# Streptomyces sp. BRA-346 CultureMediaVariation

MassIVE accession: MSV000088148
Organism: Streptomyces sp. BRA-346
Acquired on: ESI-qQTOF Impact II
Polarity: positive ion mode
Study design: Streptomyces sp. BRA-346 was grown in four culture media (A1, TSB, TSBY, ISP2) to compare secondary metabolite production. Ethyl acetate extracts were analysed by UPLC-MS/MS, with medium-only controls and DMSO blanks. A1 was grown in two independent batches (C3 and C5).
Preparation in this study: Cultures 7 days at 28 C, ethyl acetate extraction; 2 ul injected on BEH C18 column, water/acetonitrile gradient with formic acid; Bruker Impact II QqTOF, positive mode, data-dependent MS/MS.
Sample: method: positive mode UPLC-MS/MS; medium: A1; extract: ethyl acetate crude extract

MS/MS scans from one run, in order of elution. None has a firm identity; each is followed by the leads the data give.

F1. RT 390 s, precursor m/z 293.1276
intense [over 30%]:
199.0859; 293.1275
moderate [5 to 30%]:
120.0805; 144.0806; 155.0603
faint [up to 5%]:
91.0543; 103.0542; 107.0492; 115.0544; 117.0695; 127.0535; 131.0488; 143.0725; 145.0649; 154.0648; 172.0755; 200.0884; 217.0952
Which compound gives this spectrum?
[M+H]+ of C18H16N2O2; a weak lead is 4-({5-[(4-hydroxyphenyl)methyl]pyrazin-2-yl}methyl)phenol, Oc1ccc(Cc2cnc(Cc3ccc(O)cc3)cn2)cc1 or something close to it. Likely class: Phenols. (p = 0.53).
Possible structures for C18H16N2O2 [M+H]+ (probability): 4-({5-[(4-hydroxyphenyl)methyl]pyrazin-2-yl}methyl)phenol, Oc1ccc(Cc2cnc(Cc3ccc(O)cc3)cn2)cc1: 0.42; Lentzeacin C, Oc1ccc(Cc2cncc(Cc3ccc(O)cc3)n2)cc1: 0.04; other: 0.54
Peaks: 293.1275 C18H17N2O2+ (precursor); 199.0859 C12H11N2O+; 172.0755 C11H10NO+; 155.0603 C10H7N2+; 154.0648 C11H8N+; 145.0649 C10H9O+; 144.0806 C10H10N+; 120.0805 C8H10N+; 117.0695 C9H9+; 115.0544 C9H7+; 107.0492 C7H7O+; 91.0543 C7H7+

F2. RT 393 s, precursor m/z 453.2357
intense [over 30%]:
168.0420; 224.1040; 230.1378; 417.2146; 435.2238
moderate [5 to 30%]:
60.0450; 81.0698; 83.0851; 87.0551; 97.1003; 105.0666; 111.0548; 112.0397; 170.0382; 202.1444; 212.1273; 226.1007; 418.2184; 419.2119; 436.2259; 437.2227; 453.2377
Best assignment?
Precursor loses H2O to 435.2238, 2 H2O to 417.2146. By mass alone: 112.0397 C5H6NO2+, 111.0548 C5H7N2O+, 97.1003 C7H13+, 87.0551 C3H7N2O+, 83.0851 C6H11+, 81.0698 C6H9+, 60.0450 C2H6NO+.

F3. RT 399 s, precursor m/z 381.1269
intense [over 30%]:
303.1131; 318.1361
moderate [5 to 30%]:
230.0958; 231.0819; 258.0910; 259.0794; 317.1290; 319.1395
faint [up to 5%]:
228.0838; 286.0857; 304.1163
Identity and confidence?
Tentative formulas, best first: C21H21N2O3S+ (91% of fragment height). If right, neutral C21H20N2O3S, [M+H]+. If C21H21N2O3S+: fragments: 317.1290 C20H17N2O2+, 303.1131 C19H15N2O2+, 259.0794 C15H15O2S+, 258.0910 C18H12NO+, 230.0958 C17H12N+.

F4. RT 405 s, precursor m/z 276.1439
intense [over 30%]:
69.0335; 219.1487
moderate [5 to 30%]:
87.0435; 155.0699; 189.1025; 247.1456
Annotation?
By mass alone: 87.0435 C4H7O2+.

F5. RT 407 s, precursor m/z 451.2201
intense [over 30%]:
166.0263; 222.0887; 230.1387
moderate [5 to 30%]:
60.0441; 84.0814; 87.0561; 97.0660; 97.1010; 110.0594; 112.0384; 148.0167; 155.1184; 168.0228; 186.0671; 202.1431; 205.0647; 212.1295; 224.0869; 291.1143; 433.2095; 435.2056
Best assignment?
Precursor loses H2O to 433.2095. By mass alone: 155.1184 C8H15N2O+, 112.0384 C5H6NO2+, 97.1010 C7H13+, 87.0561 C3H7N2O+, 84.0814 C5H10N+, 60.0441 C2H6NO+.

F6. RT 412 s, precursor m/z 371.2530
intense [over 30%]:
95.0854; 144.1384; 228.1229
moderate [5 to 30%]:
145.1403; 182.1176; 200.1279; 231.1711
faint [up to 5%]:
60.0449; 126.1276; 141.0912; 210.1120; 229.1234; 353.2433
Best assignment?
Ion C19H35N2O5+, likely [M+H]+ of C19H34N2O5; structure open. (p = 0.86).
Peaks: 231.1711 C11H23N2O3+; 228.1229 C11H18NO4+; 200.1279 C10H18NO3+; 182.1176 C10H16NO2+; 144.1384 C8H18NO+; 95.0854 C7H11+

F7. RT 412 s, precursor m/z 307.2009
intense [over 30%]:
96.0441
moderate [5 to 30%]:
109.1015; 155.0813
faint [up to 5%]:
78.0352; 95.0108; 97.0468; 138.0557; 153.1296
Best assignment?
Best ion formula, uncertain: C17H27N2O3+. (p = 0.57).
Peaks: 155.0813 C7H11N2O2+; 109.1015 C8H13+; 96.0441 C5H6NO+

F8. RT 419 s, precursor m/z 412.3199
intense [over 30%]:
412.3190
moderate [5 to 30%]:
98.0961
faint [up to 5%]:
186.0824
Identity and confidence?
Ion formula C27H42NO2+; adduct and structure open. A better scan would help confirm this. (p = 0.98).
Peaks: 412.3190 C27H42NO2+ (precursor); 98.0961 C6H12N+

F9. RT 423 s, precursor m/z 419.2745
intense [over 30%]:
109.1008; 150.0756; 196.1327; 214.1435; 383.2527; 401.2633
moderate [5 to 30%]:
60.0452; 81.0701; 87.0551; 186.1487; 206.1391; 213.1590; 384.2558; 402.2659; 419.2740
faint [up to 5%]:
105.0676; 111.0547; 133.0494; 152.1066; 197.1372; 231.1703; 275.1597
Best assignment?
Best ion formula, uncertain: C20H39N2O7+. (p = 0.81).
Peaks: 419.2740 C20H39N2O7+ (precursor); 401.2633 C20H37N2O6+; 383.2527 C20H35N2O5+; 231.1703 C11H23N2O3+; 214.1435 C11H20NO3+; 213.1590 C11H21N2O2+; 206.1391 C9H20NO4+; 196.1327 C11H18NO2+; 186.1487 C10H20NO2+; 152.1066 C9H14NO+; 150.0756 C5H12NO4+; 111.0547 C5H7N2O+; 109.1008 C8H13+; 87.0551 C3H7N2O+; 81.0701 C6H9+; 60.0452 C2H6NO+

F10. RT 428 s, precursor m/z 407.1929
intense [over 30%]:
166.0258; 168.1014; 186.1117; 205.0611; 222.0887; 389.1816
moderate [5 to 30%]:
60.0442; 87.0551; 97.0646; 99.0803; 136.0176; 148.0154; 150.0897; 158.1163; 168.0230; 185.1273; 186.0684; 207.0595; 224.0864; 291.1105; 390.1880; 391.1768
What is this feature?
Precursor loses H2O to 389.1816. Tentative formulas, best first: C19H27N4O6+ (90% of fragment height). If right, neutral C19H26N4O6, [M+H]+. If C19H27N4O6+: peaks explained: 389.1816 C19H25N4O5+, 224.0864 C6H14N3O6+, 205.0611 C10H9N2O3+, 186.1117 C9H16NO3+, 168.1014 C9H14NO2+, 99.0803 C6H11O+, 97.0646 C6H9O+, 87.0551 C3H7N2O+, 60.0442 C2H6NO+.

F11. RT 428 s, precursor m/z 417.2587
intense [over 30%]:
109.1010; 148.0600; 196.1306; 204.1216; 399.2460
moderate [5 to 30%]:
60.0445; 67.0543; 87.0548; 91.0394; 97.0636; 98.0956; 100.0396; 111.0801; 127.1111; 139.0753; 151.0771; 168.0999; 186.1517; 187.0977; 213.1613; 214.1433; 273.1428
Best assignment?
Ion C20H37N2O7+, likely [M+H]+ of C20H36N2O7; structure open. Likely class: Carboxylic acids and derivatives. (p = 0.94).
Peaks: 214.1433 C11H20NO3+; 148.0600 C5H10NO4+; 139.0753 C8H11O2+; 127.1111 C8H15O+; 111.0801 C7H11O+; 109.1010 C8H13+; 100.0396 C4H6NO2+; 98.0956 C6H12N+; 91.0394 C3H7O3+; 87.0548 C3H7N2O+; 67.0543 C5H7+; 60.0445 C2H6NO+

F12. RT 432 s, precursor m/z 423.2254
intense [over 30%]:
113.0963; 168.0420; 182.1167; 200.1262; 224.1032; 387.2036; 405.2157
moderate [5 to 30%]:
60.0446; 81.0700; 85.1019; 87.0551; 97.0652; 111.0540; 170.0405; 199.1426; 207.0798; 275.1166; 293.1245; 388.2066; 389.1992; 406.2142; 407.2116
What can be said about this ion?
Best ion formula, uncertain: C20H36KN2O5+. Another ion of the same compound would help confirm this. (p = 0.74).
Peaks: 405.2157 C20H34KN2O4+; 387.2036 C20H32KN2O3+; 293.1245 C13H22KN2O3+; 275.1166 C13H20KN2O2+; 224.1032 C12H16O4+•; 207.0798 C15H11O+; 182.1167 C10H16NO2+; 168.0420 C6H11KNO2+; 113.0963 C7H13O+; 97.0652 C6H9O+; 87.0551 C3H7N2O+; 85.1019 C6H13+; 81.0700 C6H9+; 60.0446 C2H6NO+

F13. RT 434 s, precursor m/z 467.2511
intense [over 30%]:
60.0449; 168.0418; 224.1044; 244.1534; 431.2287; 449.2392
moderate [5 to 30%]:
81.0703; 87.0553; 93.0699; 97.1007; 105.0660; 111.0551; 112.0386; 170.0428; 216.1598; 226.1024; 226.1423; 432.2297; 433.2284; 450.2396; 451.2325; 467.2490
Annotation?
Precursor loses H2O to 449.2392, 2 H2O to 431.2287. By mass alone: 112.0386 C5H6NO2+, 111.0551 C5H7N2O+, 97.1007 C7H13+, 93.0699 C7H9+, 87.0553 C3H7N2O+, 81.0703 C6H9+, 60.0449 C2H6NO+. Tentative formulas, best first: C22H35N4O7+ (89% of fragment height).

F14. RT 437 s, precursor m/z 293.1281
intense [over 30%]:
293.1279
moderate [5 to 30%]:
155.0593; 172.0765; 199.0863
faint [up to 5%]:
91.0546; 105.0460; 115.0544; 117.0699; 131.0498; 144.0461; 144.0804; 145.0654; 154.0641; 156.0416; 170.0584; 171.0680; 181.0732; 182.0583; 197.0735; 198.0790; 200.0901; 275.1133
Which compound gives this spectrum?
[M+H]+ of C18H16N2O2; a weak lead is 4-({5-[(4-hydroxyphenyl)methyl]pyrazin-2-yl}methyl)phenol, Oc1ccc(Cc2cnc(Cc3ccc(O)cc3)cn2)cc1 or something close to it. Likely class: Phenols. (p = 0.52).
Possible structures for C18H16N2O2 [M+H]+ (probability): 4-({5-[(4-hydroxyphenyl)methyl]pyrazin-2-yl}methyl)phenol, Oc1ccc(Cc2cnc(Cc3ccc(O)cc3)cn2)cc1: 0.32; Lentzeacin C, Oc1ccc(Cc2cncc(Cc3ccc(O)cc3)n2)cc1: 0.04; other: 0.64
Peaks: 293.1279 C18H17N2O2+ (precursor); 199.0863 C12H11N2O+; 172.0765 C11H10NO+; 145.0654 C10H9O+; 144.0804 C10H10N+; 131.0498 C9H7O+; 117.0699 C9H9+; 115.0544 C9H7+; 91.0546 C7H7+

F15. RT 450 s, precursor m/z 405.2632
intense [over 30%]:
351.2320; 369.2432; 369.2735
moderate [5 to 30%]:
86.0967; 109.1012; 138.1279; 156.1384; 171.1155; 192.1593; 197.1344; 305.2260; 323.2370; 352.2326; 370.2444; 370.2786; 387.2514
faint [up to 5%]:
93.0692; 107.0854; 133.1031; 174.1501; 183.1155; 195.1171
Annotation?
Precursor loses H2O to 387.2514, 2 H2O to 369.2432, 3 H2O to 351.2320. By mass alone: 138.1279 C9H16N+, 109.1012 C8H13+, 86.0967 C5H12N+. Possible markers: 86.0967 (leucine or isoleucine immonium).

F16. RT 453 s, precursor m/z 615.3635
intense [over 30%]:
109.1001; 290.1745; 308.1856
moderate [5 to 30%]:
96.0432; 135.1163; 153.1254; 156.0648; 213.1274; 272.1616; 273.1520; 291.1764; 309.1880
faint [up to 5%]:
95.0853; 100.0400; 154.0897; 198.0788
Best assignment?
Best ion formula, uncertain: C34H51N2O8+. (p = 0.74).
Peaks: 308.1856 C17H26NO4+; 290.1745 C17H24NO3+; 213.1274 C15H17O+; 156.0648 C7H10NO3+; 135.1163 C10H15+

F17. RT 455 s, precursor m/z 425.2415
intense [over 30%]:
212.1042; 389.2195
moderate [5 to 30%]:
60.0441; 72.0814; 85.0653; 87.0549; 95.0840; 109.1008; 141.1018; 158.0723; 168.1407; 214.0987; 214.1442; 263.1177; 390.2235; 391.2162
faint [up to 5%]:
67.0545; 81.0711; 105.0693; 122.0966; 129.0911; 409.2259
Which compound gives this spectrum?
Precursor loses 2 H2O to 389.2195. By mass alone: 109.1008 C8H13+, 87.0549 C3H7N2O+, 85.0653 C5H9O+, 72.0814 C4H10N+, 60.0441 C2H6NO+.

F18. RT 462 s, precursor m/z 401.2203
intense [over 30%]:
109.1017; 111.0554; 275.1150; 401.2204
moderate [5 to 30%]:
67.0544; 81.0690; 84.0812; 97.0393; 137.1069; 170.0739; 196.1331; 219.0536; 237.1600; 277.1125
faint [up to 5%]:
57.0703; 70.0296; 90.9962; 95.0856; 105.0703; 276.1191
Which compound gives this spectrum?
By mass alone: 137.1069 C8H13N2+, 111.0554 C5H7N2O+, 109.1017 C8H13+, 97.0393 C4H5N2O+, 84.0812 C5H10N+, 67.0544 C5H7+.

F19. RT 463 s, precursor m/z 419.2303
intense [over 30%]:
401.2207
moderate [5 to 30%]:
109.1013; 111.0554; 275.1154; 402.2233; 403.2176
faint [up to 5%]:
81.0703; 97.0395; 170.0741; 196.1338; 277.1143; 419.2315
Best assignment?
Precursor loses H2O to 401.2207. By mass alone: 111.0554 C5H7N2O+, 109.1013 C8H13+.

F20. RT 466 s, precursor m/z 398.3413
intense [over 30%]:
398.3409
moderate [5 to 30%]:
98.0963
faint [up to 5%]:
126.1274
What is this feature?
[M+H]+ of C27H43NO; best candidate, uncertain: Solanidine, CC1CCC2C(C)C3C(CC4C5CC=C6CC(O)CCC6(C)C5CCC43C)N2C1. Likely class: Steroids and steroid derivatives. (p = 0.56).
Possible structures for C27H43NO [M+H]+ (probability): Solanidine, CC1CCC2C(C)C3C(CC4C5CC=C6CC(O)CCC6(C)C5CCC43C)N2C1: 0.56; CC1=C2CC3C(CC=C4CC(O)CCC43C)C2CCC1C(C)C1CCC(C)CN1: 0.05; other: 0.39
Peaks: 398.3409 C27H44NO+ (precursor); 126.1274 C8H16N+; 98.0963 C6H12N+

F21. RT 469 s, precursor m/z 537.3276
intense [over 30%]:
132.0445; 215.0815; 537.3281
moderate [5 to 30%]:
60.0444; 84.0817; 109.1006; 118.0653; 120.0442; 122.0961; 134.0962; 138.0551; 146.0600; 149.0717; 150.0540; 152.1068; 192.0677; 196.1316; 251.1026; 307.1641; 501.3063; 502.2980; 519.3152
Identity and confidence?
Ion C27H45N4O7+, likely [M+H]+ of C27H44N4O7; structure open. (p = 0.80).
Peaks: 537.3281 C27H45N4O7+ (precursor); 519.3152 C27H43N4O6+; 501.3063 C27H41N4O5+; 307.1641 C16H23N2O4+; 251.1026 C12H15N2O4+; 215.0815 C12H11N2O2+; 196.1316 C9H16N4O+•; 192.0677 C13H8N2+•; 152.1068 C9H14NO+; 150.0540 C8H8NO2+; 149.0717 C8H9N2O+; 146.0600 C9H8NO+; 138.0551 C7H8NO2+; 134.0962 C9H12N+; 132.0445 C8H6NO+; 122.0961 C8H12N+; 120.0442 C7H6NO+; 118.0653 C8H8N+; 109.1006 C8H13+; 84.0817 C5H10N+; 60.0444 C2H6NO+

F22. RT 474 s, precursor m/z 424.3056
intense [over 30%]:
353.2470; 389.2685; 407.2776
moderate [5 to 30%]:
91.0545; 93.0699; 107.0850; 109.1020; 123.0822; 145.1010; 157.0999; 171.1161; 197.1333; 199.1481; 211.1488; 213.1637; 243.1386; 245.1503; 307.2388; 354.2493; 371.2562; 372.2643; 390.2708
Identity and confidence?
Likely 3-alpha-7-beta-12-keto, CC(CCC(=O)O)C1CCC2C3C(O)CC4CC(O)CCC4(C)C3CC(=O)C12C or a close isomer (C24H38O5, [M+NH4]+). Likely class: Steroids and steroid derivatives. (p = 0.86).
Possible structures for C24H38O5 [M+NH4]+ (probability): 3-alpha-7-beta-12-keto, CC(CCC(=O)O)C1CCC2C3C(O)CC4CC(O)CCC4(C)C3CC(=O)C12C: 0.47; 3alpha,12beta-Dihydroxy-11-oxo-5beta-cholan-24-oic Acid, CC(CCC(=O)O)C1CCC2C3CCC4CC(O)CCC4(C)C3C(=O)C(O)C12C: 0.03; other: 0.50
Peaks: 407.2776 C24H39O5+; 389.2685 C24H37O4+; 371.2562 C24H35O3+; 353.2470 C24H33O2+; 213.1637 C16H21+; 211.1488 C16H19+; 199.1481 C15H19+; 197.1333 C15H17+; 171.1161 C13H15+; 145.1010 C11H13+; 109.1020 C8H13+; 107.0850 C8H11+; 93.0699 C7H9+; 91.0545 C7H7+
